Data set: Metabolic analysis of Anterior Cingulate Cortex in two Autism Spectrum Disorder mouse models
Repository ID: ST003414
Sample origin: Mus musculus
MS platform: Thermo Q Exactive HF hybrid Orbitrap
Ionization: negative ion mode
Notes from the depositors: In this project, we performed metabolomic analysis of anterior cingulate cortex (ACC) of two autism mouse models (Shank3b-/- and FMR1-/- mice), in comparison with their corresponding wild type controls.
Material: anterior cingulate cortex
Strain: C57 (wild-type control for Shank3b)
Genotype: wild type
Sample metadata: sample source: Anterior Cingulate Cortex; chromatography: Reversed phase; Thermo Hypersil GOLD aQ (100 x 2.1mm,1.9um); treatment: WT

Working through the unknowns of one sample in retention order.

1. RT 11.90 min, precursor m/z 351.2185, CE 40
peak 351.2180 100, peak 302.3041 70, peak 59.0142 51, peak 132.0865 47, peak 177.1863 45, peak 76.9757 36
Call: Best ion formula, uncertain: C20H31O5-. A better scan would help confirm this. Some main peaks are unassigned, so the spectrum may be mixed.

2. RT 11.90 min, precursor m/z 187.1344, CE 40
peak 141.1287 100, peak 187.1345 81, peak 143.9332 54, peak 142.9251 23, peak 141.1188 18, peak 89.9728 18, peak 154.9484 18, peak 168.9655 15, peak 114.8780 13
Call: The ion is C10H19O3-.

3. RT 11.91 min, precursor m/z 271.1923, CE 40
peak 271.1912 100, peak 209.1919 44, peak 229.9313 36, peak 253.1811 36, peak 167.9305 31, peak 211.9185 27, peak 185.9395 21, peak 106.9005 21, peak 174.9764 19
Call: Tentatively the lipid FA 15:1;O2 (C15H28O4, [M-H]-). The spectrum may be mixed.

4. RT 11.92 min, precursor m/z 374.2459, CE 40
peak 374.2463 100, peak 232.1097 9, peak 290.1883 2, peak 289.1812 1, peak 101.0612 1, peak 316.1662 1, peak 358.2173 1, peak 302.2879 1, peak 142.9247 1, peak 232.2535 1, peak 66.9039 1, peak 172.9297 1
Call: Peaks explained: 290.1883 C16H24N3O2-, 289.1812 C18H25O3-, 232.1097 C12H14N3O2-, 101.0612 C5H9O2-. [M-H]- of C21H33N3O3; best candidate, uncertain: CC(C)(C)C(=O)Nc1cc(NC(=O)C(C)(C)C)cc(NC(=O)C(C)(C)C)c1. Likely class: Benzene and substituted derivatives.
Ranked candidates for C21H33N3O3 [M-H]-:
- CC(C)(C)C(=O)Nc1cc(NC(=O)C(C)(C)C)cc(NC(=O)C(C)(C)C)c1, p=0.64
- CC(C)(C)C(=O)Nc1ccc(NC(=O)C(C)(C)C)c(NC(=O)C(C)(C)C)c1, p=0.03
- not listed, p=0.33

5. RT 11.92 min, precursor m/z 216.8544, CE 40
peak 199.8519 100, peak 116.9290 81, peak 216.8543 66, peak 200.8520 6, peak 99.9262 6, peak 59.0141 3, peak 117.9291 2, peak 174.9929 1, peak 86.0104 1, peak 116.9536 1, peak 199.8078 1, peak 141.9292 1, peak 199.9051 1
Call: Likely inorganic or metal-containing ion.

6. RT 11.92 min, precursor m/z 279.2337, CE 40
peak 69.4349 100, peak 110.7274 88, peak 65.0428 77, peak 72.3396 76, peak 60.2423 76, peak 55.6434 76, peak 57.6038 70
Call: The ion is C18H31O2-. A better scan would help confirm this. Some main peaks are unassigned, so the spectrum may be mixed.

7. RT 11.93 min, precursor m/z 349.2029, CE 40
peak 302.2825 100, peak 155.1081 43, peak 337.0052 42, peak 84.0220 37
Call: Best ion formula, uncertain: C20H29O5-. Some main peaks are unassigned, so the spectrum may be mixed.

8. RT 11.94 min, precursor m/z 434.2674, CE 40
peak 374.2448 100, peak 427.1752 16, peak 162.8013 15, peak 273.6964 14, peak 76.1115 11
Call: Best ion formula, uncertain: C23H36N3O5-.
